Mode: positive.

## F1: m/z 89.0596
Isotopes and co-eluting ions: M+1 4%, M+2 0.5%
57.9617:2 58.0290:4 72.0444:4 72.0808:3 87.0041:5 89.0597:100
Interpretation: Best ion formula, uncertain: C4H9O2+. This ion alone may not settle the call. Eluted at 745 s.

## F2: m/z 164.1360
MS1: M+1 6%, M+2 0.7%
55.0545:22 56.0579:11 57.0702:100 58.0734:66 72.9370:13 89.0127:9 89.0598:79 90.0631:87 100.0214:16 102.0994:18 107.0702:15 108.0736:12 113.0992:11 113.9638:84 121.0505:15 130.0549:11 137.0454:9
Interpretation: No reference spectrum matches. No confident formula. Neutral losses: C4H8 to 108.0736. Eluted at 751 s.

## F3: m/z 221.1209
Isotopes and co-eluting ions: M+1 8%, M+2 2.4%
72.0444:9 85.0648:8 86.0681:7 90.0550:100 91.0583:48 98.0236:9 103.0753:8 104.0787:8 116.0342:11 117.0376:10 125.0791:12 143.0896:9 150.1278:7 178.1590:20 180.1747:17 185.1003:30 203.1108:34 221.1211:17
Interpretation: Composition C9H18NO5+; not identified further. The selected precursor is its M+1 isotope peak. Eluted at 763 s.

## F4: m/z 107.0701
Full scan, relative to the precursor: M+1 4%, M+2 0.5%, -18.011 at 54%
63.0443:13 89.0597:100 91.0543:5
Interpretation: [M+H]+ of C4H10O3; a weak lead is Diethylene glycol, OCCOCCO or something close to it. Likely class: Organooxygen compounds. Eluted at 765 s.
Ranked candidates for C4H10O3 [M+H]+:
  Diethylene glycol, OCCOCCO (0.47)
  none of these (0.53)
Assigned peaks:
  63.0443 = C2H7O2+ loss of C2H4O
  89.0597 = C4H9O2+ loss of H2O

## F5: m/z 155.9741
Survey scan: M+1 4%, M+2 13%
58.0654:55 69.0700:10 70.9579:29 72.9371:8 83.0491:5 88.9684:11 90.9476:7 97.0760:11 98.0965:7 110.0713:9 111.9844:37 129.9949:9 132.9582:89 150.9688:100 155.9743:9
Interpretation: Likely inorganic or metal-containing ion. Eluted at 766 s.

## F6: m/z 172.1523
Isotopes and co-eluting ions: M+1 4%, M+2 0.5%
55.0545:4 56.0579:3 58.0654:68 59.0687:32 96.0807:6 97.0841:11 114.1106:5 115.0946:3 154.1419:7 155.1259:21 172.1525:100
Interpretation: Composition C9H19N2O+; not identified further. The selected precursor is its M+1 isotope peak. Eluted at 766 s.

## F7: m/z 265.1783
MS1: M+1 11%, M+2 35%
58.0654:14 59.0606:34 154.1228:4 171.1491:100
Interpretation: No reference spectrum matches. No confident formula. Fragments with one fitting formula: 171.1491 C9H19N2O+, 59.0606 C2H7N2+, 58.0654 C3H8N+. Eluted at 768 s.

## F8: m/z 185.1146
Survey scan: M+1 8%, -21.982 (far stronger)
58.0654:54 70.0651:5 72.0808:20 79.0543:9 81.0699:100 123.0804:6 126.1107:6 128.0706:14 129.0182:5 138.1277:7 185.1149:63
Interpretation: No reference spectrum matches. No confident formula. Fragments with one fitting formula: 128.0706 C6H10NO2+. Eluted at 768 s.

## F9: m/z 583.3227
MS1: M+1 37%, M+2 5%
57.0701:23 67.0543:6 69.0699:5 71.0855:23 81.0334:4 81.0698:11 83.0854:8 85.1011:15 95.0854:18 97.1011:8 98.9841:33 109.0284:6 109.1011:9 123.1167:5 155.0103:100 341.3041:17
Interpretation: Likely the lipid LPI 18:0 (C27H53O12P, [M+H-H2O]+). Eluted at 770 s.
Assigned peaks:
  57.0701 = C4H9+
  67.0543 = C5H7+
  69.0699 = C5H9+
  71.0855 = C5H11+
  81.0334 = C5H5O+
  81.0698 = C6H9+
  83.0854 = C6H11+
  85.1011 = C6H13+
  95.0854 = C7H11+
  97.1011 = C7H13+
  98.9841 = H4O4P+
  109.0284 = C6H5O2+
  109.1011 = C8H13+
  123.1167 = C9H15+
  155.0103 = C3H8O5P+
  341.3041 = C21H41O3+

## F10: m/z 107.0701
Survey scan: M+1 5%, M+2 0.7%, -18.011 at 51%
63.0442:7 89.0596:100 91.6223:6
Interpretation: Likely formula C4H10O3 ([M+H]+, ion C4H11O3+). Eluted at 772 s.
Ranked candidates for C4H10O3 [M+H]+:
  Diethylene glycol, OCCOCCO (0.41)
  1,2,4-Butanetriol, OCCC(O)CO (0.19)
  3-methoxypropane-1,2-diol, COCC(O)CO (0.12)
  1-Deoxy-threitol, CC(O)C(O)CO (0.08)
  none of these (0.20)
Assigned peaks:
  63.0442 = C2H7O2+ loss of C2H4O
  89.0596 = C4H9O2+ loss of H2O

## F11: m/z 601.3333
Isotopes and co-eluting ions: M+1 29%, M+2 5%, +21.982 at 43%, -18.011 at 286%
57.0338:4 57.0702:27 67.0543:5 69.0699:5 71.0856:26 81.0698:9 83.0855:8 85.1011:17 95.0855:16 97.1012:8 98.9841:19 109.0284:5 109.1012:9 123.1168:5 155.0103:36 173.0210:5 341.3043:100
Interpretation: Likely the lipid LPI 18:0 (C27H53O12P, [M+H]+). Eluted at 773 s.
Assigned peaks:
  57.0338 = C3H5O+
  57.0702 = C4H9+
  67.0543 = C5H7+
  69.0699 = C5H9+
  71.0856 = C5H11+
  81.0698 = C6H9+
  83.0855 = C6H11+
  85.1011 = C6H13+
  95.0855 = C7H11+
  97.1012 = C7H13+
  98.9841 = H4O4P+
  109.0284 = C6H5O2+
  109.1012 = C8H13+
  123.1168 = C9H15+
  155.0103 = C3H8O5P+
  173.0210 = C3H10O6P+
  341.3043 = C21H41O3+

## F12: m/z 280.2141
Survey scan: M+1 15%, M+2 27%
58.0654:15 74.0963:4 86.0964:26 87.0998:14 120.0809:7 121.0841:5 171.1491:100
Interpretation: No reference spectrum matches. No confident formula. Fragments with one fitting formula: 171.1491 C9H19N2O+, 86.0964 C5H12N+, 58.0654 C3H8N+. Eluted at 773 s.

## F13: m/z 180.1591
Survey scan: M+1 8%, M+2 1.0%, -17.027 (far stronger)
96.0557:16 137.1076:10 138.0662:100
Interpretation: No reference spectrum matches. No confident formula. Eluted at 777 s.

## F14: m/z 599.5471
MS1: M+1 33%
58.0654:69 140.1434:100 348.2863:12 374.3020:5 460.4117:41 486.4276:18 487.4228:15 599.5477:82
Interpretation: Best ion formula, uncertain: C35H67N8+. Eluted at 782 s.
Ranked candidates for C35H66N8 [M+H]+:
  CC(C)(C)CC(C)(C)Nc1nc2nc(n1)N(C1CC(C)(C)NC(C)(C)C1)CCCCCCN2C1CC(C)(C)NC(C)(C)C1 (0.16)
  Cc1nc(NC2CCCCC2)nc(N(CCCCCCN(C)C2CC(C)(C)NC(C)(C)C2)C2CC(C)(C)NC(C)(C)C2)n1 (0.10)
  none of these (0.74)
Assigned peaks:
  58.0654 = C3H8N+
  140.1434 = C9H18N+
  348.2863 = C18H34N7+
  374.3020 = C20H36N7+
  460.4117 = C26H50N7+
  486.4276 = C28H52N7+
  487.4228 = C27H51N8+
  599.5477 = C35H67N8+ precursor

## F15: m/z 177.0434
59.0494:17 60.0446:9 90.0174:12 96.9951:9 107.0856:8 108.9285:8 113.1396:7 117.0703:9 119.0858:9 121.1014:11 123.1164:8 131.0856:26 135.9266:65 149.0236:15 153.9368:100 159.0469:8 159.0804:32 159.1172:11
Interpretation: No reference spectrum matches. No confident formula. Fragments with one fitting formula: 60.0446 C2H6NO+, 59.0494 C3H7O+. Eluted at 785 s.

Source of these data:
Organism or sample type: Mus musculus
Acquired on: Thermo Exactive Plus Orbitrap
Sample metadata: method: HILIC, positive mode; material: bone marrow-derived macrophages; treatment: cystine starvation; time: 9 h; genotype: wild type; chromatography: HILIC; XBridge BEH Amide (150 x 2.1mm, 2.5um)
Title: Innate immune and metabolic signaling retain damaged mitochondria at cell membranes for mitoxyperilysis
